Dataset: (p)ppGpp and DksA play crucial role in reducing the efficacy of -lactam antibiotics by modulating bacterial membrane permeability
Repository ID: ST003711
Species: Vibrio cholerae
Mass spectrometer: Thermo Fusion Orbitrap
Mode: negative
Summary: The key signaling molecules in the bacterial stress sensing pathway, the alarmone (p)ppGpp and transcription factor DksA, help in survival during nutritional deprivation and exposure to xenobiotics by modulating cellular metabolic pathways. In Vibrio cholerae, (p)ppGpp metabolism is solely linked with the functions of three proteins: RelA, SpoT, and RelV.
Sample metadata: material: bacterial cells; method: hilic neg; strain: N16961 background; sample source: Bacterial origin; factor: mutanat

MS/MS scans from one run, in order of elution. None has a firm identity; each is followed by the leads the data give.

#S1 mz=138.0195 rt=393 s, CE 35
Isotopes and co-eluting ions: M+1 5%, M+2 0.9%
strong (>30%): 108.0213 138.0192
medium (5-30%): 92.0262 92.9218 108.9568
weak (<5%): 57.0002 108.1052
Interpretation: The ion is C6H4NO3-.

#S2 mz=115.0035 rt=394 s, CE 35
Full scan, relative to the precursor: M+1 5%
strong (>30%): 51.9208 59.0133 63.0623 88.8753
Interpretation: The ion is C4H3O4-. Much of the strong signal is not assigned to this ion.

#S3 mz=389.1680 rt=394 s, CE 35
strong (>30%): 59.0135 [C2H3O2-]
medium (5-30%): 78.9585 96.9692 189.0874 [C7H13N2O4-] 389.1685 [C15H25N4O8- precursor]
weak (<5%): 171.1589 184.8091 224.0357 299.7742
Interpretation: Likely formula C15H26N4O8 ([M-H]-, ion C15H25N4O8-). This scan alone may not settle the call. The spectrum may be mixed.
Chance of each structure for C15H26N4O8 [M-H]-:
  alanyl-gamma-glutamyl-meso-diaminopimelic acid, CC(N)C(=O)NC(CCC(=O)NC(CCCC(N)C(=O)O)C(=O)O)C(=O)O (40%)
  CC(N)C(=O)NC(CCC(=O)O)C(=O)NC(CCCC(N)C(=O)O)C(=O)O (16%)
  other (44%)
